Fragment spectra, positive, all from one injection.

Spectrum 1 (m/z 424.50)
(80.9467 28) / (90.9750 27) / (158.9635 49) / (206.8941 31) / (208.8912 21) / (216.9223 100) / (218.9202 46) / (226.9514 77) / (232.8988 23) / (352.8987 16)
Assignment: Likely siloxane background ion. This scan alone may not settle the call. Confidence 0.93. Retention 1.3 min.

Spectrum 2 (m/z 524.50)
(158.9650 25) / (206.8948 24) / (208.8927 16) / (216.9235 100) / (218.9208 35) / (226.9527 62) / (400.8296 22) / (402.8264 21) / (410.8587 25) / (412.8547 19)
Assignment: Likely siloxane background ion. This scan alone may not settle the call. Confidence 0.93. Retention 1.3 min.

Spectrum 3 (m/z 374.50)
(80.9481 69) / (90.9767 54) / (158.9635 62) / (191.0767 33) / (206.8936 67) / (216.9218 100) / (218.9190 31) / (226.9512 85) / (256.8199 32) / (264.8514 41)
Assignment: Likely siloxane background ion. This scan alone may not settle the call. Confidence 0.93. Retention 1.3 min.

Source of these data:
Sample origin: Homo sapiens
MS platform: TripleTOF 5600+
Clinical group: NASH without carcinoma
Method: SWATH positive mode
Material: serum
Project: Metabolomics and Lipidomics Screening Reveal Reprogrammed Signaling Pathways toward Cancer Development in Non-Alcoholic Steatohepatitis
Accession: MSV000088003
